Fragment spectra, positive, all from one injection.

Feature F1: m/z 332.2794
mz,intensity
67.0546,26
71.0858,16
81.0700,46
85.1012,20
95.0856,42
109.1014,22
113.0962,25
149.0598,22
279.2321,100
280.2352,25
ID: C18H38NO4+; most likely C18H34O4 as [M+NH4]+. No structure assigned. Retention 288 s.
Peak formulas, by exact mass: 67.0546 C5H7+ | 71.0858 C5H11+ | 81.0700 C6H9+ | 85.1012 C6H13+ | 95.0856 C7H11+ | 109.1014 C8H13+ | 113.0962 C7H13O+ | 279.2321 C18H31O2+

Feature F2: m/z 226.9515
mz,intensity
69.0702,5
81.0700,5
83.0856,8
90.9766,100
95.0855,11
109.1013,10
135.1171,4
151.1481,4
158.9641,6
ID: Likely salt cluster ion: C3H3O6Na4+. Retention 289 s.

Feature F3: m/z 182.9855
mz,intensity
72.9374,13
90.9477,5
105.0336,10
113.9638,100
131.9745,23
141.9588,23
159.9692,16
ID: Reads as inorganic or metal-containing ion. Retention 289 s.

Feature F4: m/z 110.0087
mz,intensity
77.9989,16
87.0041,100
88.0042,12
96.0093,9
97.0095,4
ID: Likely magnesium adduct ion: MgC3H4NO2+. Retention 291 s.

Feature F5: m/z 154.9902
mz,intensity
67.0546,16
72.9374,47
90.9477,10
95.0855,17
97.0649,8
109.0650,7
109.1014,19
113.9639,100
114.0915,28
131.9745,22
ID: Likely iron adduct ion: FeC4H7N2O+. Retention 291 s.

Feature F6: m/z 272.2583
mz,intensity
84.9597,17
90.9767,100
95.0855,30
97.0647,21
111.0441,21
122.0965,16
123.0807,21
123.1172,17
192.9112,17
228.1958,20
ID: Best ion formula, uncertain: C16H34NO2+. Retention 291 s.

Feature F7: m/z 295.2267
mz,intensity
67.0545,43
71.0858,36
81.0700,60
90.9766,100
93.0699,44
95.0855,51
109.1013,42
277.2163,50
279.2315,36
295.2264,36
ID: C18H31O3+; most likely C18H30O3 as [M+H]+. No structure assigned. Retention 292 s.
Peak formulas, by exact mass: 67.0545 C5H7+ | 71.0858 C5H11+ | 81.0700 C6H9+ | 93.0699 C7H9+ | 95.0855 C7H11+ | 109.1013 C8H13+ | 277.2163 C18H29O2+ | 295.2264 C18H31O3+ (precursor)

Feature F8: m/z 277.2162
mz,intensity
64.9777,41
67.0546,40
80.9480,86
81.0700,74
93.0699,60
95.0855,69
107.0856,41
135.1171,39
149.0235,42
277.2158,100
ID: Ion formula C18H29O2+; adduct and structure open. Retention 294 s.
Peak formulas, by exact mass: 67.0546 C5H7+ | 81.0700 C6H9+ | 93.0699 C7H9+ | 95.0855 C7H11+ | 107.0856 C8H11+ | 135.1171 C10H15+ | 277.2158 C18H29O2+ (precursor)

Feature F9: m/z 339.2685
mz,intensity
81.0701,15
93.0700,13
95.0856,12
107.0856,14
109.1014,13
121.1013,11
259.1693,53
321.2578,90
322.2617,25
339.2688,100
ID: Best ion formula, uncertain: C24H35O+. Retention 297 s.
Peak formulas, by exact mass: 81.0701 C6H9+ | 93.0700 C7H9+ | 95.0856 C7H11+ | 107.0856 C8H11+ | 109.1014 C8H13+ | 121.1013 C9H13+ | 321.2578 C24H33+ | 339.2688 C24H35O+ (precursor)

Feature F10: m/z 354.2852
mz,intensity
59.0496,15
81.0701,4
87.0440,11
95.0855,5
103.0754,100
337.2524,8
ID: [M+NH4]+ of C17H36O6; best candidate, uncertain: CCCCOCCOCCOCOCCOCCOCCCC. Retention 298 s.
Peak formulas, by exact mass: 59.0496 C3H7O+ | 81.0701 C6H9+ | 87.0440 C4H7O2+ | 95.0855 C7H11+ | 103.0754 C5H11O2+
Structure candidates for C17H36O6 [M+NH4]+, most likely first: CCCCOCCOCCOCOCCOCCOCCCC 51% | CC(C)COCCOCCOCOCCOCCOCC(C)C 6% | something else 43%

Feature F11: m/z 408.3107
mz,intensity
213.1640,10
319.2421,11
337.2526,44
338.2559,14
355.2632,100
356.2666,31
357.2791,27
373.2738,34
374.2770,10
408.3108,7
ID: [M+NH4]+ of C24H38O4; a weak lead is 7alpha-hydroxy-3-oxo-5beta-cholan-24-oate, CC(CCC(=O)O)C1CCC2C3C(O)CC4CC(=O)CCC4(C)C3CCC12C or something close to it. Class: Steroids and steroid derivatives. Retention 299 s.
Peak formulas, by exact mass: 213.1640 C16H21+ | 319.2421 C24H31+ | 337.2526 C24H33O+ | 355.2632 C24H35O2+ | 373.2738 C24H37O3+ | 408.3108 C24H42NO4+ (precursor)
Structure candidates for C24H38O4 [M+NH4]+, most likely first: 7alpha-hydroxy-3-oxo-5beta-cholan-24-oate, CC(CCC(=O)O)C1CCC2C3C(O)CC4CC(=O)CCC4(C)C3CCC12C 42% | 12alpha-hydroxy-3-oxo-5beta-cholan-24-oate, CC(CCC(=O)O)C1CCC2C3CCC4CC(=O)CCC4(C)C3CC(O)C12C 24% | 3beta-Hydroxy-11-oxo-5beta-cholan-24-oic Acid, CC(CCC(=O)O)C1CCC2C3CCC4CC(O)CCC4(C)C3C(=O)CC12C 6% | CC(CCC(=O)O)C1CCC2C3CC(=O)C4CC(O)CCC4(C)C3CCC12C 5% | something else 23%

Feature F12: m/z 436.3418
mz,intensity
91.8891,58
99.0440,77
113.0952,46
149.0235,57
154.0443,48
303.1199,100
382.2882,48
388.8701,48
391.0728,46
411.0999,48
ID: Best ion formula, uncertain: C26H46NO4+. Much of the strong signal is not assigned to this ion. Retention 299 s.

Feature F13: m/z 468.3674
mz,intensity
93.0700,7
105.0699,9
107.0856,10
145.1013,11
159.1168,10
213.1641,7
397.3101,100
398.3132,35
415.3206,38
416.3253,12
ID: Likely trihydroxycholestanoic acid, CC(CCCC(C)C1CCC2C3C(O)CC4CC(O)CCC4(C)C3CC(O)C12C)C(=O)O (C27H46O5, [M+NH4]+). Class: Steroids and steroid derivatives. Retention 299 s.
Peak formulas, by exact mass: 93.0700 C7H9+ | 105.0699 C8H9+ | 107.0856 C8H11+ | 145.1013 C11H13+ | 159.1168 C12H15+ | 213.1641 C16H21+ | 397.3101 C27H41O2+ | 415.3206 C27H43O3+
Structure candidates for C27H46O5 [M+NH4]+, most likely first: trihydroxycholestanoic acid, CC(CCCC(C)C1CCC2C3C(O)CC4CC(O)CCC4(C)C3CC(O)C12C)C(=O)O 76% | CC(CCCC(C)C1CC(O)C2C3C(O)CC4CC(O)CCC4(C)C3CCC12C)C(=O)O 3% | something else 21%

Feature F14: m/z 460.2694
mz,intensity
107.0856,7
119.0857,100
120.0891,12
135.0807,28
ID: Ion formula C26H38NO6+; adduct and structure open. This scan alone may not settle the call. Retention 300 s.
Peak formulas, by exact mass: 107.0856 C8H11+ | 119.0857 C9H11+ | 135.0807 C9H11O+

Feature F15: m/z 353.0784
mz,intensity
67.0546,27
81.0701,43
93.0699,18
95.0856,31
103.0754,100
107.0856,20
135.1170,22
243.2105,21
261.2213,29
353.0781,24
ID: Best ion formula, uncertain: C18H18KO5+. This ion alone may not settle the call. Retention 302 s.
Peak formulas, by exact mass: 67.0546 C5H7+ | 81.0701 C6H9+ | 93.0699 C7H9+ | 95.0856 C7H11+ | 103.0754 C5H11O2+ | 107.0856 C8H11+ | 135.1170 C10H15+ | 353.0781 C18H18KO5+ (precursor)

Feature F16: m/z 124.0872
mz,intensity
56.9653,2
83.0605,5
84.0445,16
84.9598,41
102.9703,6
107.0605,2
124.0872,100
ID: Best ion formula, uncertain: C6H10N3+. The call may need more than this one scan. Retention 304 s.

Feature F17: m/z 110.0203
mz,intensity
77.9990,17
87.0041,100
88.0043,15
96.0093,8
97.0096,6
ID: Likely magnesium adduct ion: MgC2H4N3O+. This scan alone may not settle the call. Retention 306 s.

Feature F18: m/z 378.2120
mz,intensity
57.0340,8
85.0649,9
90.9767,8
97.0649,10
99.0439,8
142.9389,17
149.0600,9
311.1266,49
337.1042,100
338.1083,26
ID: Best ion formula, uncertain: C17H32NO8+. This scan alone may not settle the call. Much of the strong signal is not assigned to this ion. Retention 308 s.

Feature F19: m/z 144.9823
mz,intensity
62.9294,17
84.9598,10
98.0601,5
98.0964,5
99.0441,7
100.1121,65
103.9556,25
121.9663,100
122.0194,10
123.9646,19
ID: Reads as inorganic or metal-containing ion. This scan alone may not settle the call. Retention 309 s.

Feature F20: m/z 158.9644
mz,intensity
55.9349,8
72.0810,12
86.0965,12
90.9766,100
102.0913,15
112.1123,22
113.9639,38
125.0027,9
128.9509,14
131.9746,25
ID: Reads as inorganic or metal-containing ion. This scan alone may not settle the call. Retention 310 s.

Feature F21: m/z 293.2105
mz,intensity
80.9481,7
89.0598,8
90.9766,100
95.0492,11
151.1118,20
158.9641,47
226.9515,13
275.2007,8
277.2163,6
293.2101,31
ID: Best ion formula, uncertain: C18H29O3+. This scan alone may not settle the call. Much of the strong signal is not assigned to this ion. Retention 310 s.

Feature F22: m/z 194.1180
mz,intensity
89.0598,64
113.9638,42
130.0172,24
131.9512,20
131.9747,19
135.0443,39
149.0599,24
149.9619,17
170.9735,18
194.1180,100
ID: Ion formula C11H16NO2+; adduct and structure open. This scan alone may not settle the call. Retention 310 s.

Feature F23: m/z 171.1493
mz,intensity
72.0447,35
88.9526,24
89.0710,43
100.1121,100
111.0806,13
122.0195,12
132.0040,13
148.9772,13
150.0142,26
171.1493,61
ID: C9H19N2O+; most likely C9H18N2O as [M+H]+. No structure assigned. Retention 311 s.
Peak formulas, by exact mass: 72.0447 C3H6NO+ | 89.0710 C3H9N2O+ | 100.1121 C6H14N+ | 111.0806 C7H11O+ | 171.1493 C9H19N2O+ (precursor)

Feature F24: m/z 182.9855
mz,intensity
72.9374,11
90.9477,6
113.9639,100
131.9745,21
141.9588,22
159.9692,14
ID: Reads as inorganic or metal-containing ion. Retention 312 s.

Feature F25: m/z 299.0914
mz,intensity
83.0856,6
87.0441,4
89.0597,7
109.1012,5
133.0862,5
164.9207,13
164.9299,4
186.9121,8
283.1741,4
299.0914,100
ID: Best ion formula, uncertain: C17H15O5+. The call may need more than this one scan. Retention 313 s.

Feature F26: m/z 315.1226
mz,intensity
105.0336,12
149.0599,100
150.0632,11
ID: Likely Diethylene glycol dibenzoate, O=C(OCCOCCOC(=O)c1ccccc1)c1ccccc1 (C18H18O5, [M+H]+). Retention 313 s.
Peak formulas, by exact mass: 105.0336 C7H5O+ benzoyl | 149.0599 C9H9O2+
Structure candidates for C18H18O5 [M+H]+, most likely first: Diethylene glycol dibenzoate, O=C(OCCOCCOC(=O)c1ccccc1)c1ccccc1 82% | something else 18%

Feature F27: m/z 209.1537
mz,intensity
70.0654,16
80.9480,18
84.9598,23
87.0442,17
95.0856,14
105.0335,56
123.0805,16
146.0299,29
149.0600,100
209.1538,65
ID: Small ions: 123.0805 C8H11O+, 95.0856 C7H11+, 87.0442 C4H7O2+. Retention 314 s.

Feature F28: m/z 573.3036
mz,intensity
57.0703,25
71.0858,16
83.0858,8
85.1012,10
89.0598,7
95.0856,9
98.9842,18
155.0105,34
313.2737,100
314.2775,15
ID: Likely the lipid LPI 16:0 (C25H49O12P, [M+H]+). Retention 316 s.
Peak formulas, by exact mass: 57.0703 C4H9+ | 71.0858 C5H11+ | 83.0858 C6H11+ | 85.1012 C6H13+ | 89.0598 C4H9O2+ | 95.0856 C7H11+ | 98.9842 H4O4P+ | 155.0105 C3H8O5P+ | 313.2737 C19H37O3+

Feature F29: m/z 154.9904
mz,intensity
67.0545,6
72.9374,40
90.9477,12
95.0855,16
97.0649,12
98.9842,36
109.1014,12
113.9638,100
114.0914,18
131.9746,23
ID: Reads as inorganic or metal-containing ion. Retention 317 s.

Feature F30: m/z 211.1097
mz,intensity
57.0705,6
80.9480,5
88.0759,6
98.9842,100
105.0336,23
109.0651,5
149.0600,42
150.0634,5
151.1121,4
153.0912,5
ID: Best ion formula, uncertain: C8H20O4P+. Class: Organic phosphoric acids and derivatives. Retention 317 s.
Peak formulas, by exact mass: 57.0705 C4H9+ | 98.9842 H4O4P+ | 109.0651 C7H9O+
Structure candidates for C8H19O4P [M+H]+, most likely first: Di-n-butyl phosphate, CCCCOP(=O)(O)OCCCC 30% | something else 70%

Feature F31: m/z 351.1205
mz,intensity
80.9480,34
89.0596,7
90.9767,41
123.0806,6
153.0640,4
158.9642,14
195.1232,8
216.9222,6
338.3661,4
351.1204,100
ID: Ion formula C19H20NaO5+; adduct and structure open. This ion alone may not settle the call. Retention 318 s.

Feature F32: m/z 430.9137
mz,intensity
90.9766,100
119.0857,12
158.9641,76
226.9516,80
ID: Likely salt cluster ion: C6H6O12Na7+. Retention 319 s.

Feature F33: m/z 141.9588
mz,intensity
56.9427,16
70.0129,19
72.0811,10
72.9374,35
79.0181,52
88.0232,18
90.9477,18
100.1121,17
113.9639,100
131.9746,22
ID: Reads as inorganic or metal-containing ion. Retention 320 s.

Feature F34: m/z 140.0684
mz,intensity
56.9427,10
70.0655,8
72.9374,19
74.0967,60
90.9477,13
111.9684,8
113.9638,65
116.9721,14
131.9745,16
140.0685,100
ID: Small ions: 70.0655 C4H8N+. Retention 323 s.
